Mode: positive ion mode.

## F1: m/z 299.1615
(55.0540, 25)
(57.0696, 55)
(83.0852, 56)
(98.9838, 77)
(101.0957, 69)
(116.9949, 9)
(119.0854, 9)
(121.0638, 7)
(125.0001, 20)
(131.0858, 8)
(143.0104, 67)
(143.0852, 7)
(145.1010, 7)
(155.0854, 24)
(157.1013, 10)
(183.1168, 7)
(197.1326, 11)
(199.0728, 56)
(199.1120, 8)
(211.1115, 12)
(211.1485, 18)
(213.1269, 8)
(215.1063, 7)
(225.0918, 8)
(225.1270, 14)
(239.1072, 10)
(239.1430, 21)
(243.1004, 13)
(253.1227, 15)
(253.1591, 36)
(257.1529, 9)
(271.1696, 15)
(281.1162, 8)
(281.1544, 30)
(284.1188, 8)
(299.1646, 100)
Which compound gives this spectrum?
Ranked ion formulas (unconfirmed): C12H28O6P+ (61% of fragment height); C17H24NaO3+ (75% of fragment height). If right, neutral C12H27O6P, [M+H]+. Assuming C12H28O6P+: assigned ions: 101.0957 C6H13O+, 98.9838 H4O4P+. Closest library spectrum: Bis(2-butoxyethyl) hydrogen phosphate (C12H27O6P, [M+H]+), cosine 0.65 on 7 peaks; too weak to name it. Retention 12.3 min.

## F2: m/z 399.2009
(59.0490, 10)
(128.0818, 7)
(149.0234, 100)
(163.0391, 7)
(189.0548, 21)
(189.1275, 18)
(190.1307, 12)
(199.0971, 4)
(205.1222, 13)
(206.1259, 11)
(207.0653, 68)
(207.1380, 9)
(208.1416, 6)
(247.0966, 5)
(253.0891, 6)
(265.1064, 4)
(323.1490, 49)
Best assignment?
Peaks explained: 323.1490 C17H23O6+, 207.0653 C11H11O4+, 189.0548 C11H9O3+, 149.0234 C8H5O3+. Likely formula C20H30O8 ([M+H]+, ion C20H31O8+). Likely class: Benzene and substituted derivatives. Retention 12.2 min.
Ranked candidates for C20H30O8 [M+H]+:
bis[2-(2-hydroxypropoxy)propyl] benzene-1,4-dicarboxylate, CC(O)COC(C)COC(=O)c1ccc(C(=O)OCC(C)OCC(C)O)cc1 0.20
CC(O)COCC(C)OC(=O)c1ccc(C(=O)OC(C)COCC(C)O)cc1 0.08
bis[3-(3-hydroxypropoxy)propyl] benzene-1,4-dicarboxylate, O=C(OCCCOCCCO)c1ccc(C(=O)OCCCOCCCO)cc1 0.06
bis[3-(3-hydroxypropoxy)propyl] benzene-1,3-dicarboxylate, O=C(OCCCOCCCO)c1cccc(C(=O)OCCCOCCCO)c1 0.05
not listed 0.61

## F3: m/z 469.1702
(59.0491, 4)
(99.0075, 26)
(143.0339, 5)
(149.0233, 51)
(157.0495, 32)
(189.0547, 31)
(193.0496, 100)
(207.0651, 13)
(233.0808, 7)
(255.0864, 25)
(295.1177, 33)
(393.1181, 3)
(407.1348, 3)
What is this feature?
Likely formula C22H28O11 ([M+H]+, ion C22H29O11+). Retention 12.2 min.

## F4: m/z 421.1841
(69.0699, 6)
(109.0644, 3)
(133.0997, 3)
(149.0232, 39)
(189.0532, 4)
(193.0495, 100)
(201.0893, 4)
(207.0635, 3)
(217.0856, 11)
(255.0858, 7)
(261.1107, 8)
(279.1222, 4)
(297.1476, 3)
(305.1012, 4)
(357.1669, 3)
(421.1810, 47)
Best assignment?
Tentative composition C20H30NaO8+. A better scan would help confirm this. Retention 12.1 min.

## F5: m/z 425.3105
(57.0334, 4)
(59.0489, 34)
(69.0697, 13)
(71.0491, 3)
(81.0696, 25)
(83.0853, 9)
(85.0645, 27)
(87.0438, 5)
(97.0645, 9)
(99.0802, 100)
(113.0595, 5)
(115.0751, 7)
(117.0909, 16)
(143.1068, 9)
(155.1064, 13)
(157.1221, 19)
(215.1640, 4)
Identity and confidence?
Main product ions: 99.0802 C6H11O+, 59.0489 C3H7O+. [M+H]+ of C21H44O8; a weak lead is PPG (7), CC(O)COC(C)COC(C)COC(C)COC(C)COC(C)COC(C)CO or something close to it. Retention 12.0 min.
Ranked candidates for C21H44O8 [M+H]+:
PPG (7), CC(O)COC(C)COC(C)COC(C)COC(C)COC(C)COC(C)CO 0.10
not listed 0.90

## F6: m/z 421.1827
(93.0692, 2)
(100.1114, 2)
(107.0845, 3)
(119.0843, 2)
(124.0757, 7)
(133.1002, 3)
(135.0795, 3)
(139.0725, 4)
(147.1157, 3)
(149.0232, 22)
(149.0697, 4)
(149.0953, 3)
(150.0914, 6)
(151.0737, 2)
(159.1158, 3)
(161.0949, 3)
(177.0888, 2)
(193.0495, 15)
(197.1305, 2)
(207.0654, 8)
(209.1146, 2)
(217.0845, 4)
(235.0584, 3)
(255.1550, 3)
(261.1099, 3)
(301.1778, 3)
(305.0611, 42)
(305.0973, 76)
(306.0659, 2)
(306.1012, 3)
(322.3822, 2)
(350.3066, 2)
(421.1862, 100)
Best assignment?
By mass alone: 150.0914 C9H12NO+, 124.0757 C7H10NO+. No formula scored well. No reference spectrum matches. Retention 12.5 min.

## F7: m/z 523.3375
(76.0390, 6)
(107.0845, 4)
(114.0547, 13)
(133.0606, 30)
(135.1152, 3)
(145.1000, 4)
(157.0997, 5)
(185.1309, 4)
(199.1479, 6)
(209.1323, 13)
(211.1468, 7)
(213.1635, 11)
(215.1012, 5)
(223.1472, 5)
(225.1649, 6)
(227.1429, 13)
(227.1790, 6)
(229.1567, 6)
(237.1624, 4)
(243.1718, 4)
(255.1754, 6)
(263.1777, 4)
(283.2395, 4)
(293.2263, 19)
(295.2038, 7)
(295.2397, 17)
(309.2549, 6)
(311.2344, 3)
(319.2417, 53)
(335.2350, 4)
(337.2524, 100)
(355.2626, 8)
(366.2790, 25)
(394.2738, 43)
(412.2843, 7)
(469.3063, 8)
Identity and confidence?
Fragments: 394.2738 C26H36NO2+, 366.2790 C25H36NO+, 133.0606 C4H9N2O3+. Ion formula C28H47N2O7+; adduct and structure open. Retention 12.4 min.

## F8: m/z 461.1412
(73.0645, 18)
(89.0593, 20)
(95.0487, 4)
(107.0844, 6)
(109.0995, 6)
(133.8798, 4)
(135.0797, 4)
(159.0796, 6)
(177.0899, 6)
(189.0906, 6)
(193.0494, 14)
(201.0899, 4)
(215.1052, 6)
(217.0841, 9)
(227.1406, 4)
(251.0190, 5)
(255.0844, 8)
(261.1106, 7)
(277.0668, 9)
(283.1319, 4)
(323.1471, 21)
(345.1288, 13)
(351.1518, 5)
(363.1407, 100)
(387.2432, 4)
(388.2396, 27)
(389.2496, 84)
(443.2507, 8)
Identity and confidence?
By mass alone: 89.0593 C4H9O2+, 73.0645 C4H9O+. Commonly read as 89.0593 (polyethylene glycol unit), though other structures fit. No formula scored well. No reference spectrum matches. Retention 12.1 min.

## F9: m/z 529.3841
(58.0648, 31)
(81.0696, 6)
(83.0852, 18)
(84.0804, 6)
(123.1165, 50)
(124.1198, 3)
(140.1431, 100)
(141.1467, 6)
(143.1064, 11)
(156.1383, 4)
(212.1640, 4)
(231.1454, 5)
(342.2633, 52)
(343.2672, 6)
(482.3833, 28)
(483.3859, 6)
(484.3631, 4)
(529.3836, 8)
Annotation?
Fragments: 342.2633 C19H36NO4+, 140.1431 C9H18N+, 123.1165 C9H15+, 58.0648 C3H8N+. Likely formula C28H52N2O7 ([M+H]+, ion C28H53N2O7+). Retention 12.7 min.

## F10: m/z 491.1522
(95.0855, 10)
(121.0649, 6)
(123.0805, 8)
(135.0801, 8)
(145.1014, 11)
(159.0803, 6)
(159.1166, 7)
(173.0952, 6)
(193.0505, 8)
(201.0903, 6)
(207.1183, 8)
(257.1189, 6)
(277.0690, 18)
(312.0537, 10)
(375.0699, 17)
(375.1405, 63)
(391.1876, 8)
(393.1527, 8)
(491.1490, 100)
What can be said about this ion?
Tentative composition C22H28NaO11+. A better scan would help confirm this. Retention 12.3 min.

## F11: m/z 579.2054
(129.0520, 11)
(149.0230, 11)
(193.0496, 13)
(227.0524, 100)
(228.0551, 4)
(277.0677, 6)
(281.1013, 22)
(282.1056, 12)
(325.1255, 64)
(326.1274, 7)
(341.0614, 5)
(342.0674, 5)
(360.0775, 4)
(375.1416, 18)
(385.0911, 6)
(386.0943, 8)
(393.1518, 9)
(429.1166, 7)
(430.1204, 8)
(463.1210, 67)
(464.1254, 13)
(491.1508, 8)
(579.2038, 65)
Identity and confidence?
Likely formula C26H36O13 ([M+Na]+, ion C26H36NaO13+). A better scan would help confirm this. Retention 12.1 min.

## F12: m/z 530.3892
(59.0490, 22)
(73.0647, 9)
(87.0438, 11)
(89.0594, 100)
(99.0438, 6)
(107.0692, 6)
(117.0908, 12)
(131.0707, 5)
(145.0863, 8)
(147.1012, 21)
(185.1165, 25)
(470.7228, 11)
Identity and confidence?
Main product ions: 185.1165 C10H17O3+, 147.1012 C7H15O3+, 89.0594 C4H9O2+, 59.0490 C3H7O+. Likely formula C25H52O10 ([M+NH4]+, ion C25H56NO10+). Retention 12.1 min.
Ranked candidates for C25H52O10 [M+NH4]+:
CC(CO)OCC(C)OCC(C)OCC(C)OCC(C)OCC(C)OCC(C)OCCOCCO (in silico) 0.08
COCC(O)COC(C)COC(C)COC(C)COC(C)COC(C)COC(C)COC(C)CO 0.03
not listed 0.89

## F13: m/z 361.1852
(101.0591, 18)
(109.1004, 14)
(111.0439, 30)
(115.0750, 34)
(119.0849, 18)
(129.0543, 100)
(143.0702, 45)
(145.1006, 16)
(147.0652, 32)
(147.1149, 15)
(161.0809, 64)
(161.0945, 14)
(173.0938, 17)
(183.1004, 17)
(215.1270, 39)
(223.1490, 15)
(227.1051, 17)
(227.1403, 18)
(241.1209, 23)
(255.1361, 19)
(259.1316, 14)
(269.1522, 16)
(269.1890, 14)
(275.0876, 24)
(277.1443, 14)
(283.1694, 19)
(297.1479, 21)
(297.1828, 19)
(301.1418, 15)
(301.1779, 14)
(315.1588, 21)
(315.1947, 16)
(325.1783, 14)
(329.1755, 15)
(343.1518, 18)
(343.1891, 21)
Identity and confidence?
Mass differences fit C6H10O4 to 215.1270. Fragment formulas: 161.0809 C7H13O4+, 129.0543 C6H9O3+. Likely formula C17H28O8 ([M+H]+, ion C17H29O8+). Retention 12.7 min.

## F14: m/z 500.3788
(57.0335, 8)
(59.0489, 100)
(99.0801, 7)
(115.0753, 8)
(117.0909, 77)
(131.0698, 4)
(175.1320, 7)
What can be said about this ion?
[M+NH4]+ of C24H50O9, probably PPG (8), CC(O)COC(C)COC(C)COC(C)COC(C)COC(C)COC(C)COC(C)CO. Likely class: Organooxygen compounds. Retention 12.7 min.
Ranked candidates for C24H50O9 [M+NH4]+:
PPG (8), CC(O)COC(C)COC(C)COC(C)COC(C)COC(C)COC(C)COC(C)CO 0.72
CC(O)COC(C)COC(C)COC(C)COCC(C)OCC(C)OCC(C)OCC(C)O 0.06
not listed 0.22

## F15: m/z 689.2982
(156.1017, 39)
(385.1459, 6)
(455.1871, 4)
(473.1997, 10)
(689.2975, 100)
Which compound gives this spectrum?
Tentative composition C30H50NaO16+. Another ion of the same compound would help confirm this. Retention 12.1 min.

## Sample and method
Source given for the study: environmental samples
Instrument: Q Exactive
Study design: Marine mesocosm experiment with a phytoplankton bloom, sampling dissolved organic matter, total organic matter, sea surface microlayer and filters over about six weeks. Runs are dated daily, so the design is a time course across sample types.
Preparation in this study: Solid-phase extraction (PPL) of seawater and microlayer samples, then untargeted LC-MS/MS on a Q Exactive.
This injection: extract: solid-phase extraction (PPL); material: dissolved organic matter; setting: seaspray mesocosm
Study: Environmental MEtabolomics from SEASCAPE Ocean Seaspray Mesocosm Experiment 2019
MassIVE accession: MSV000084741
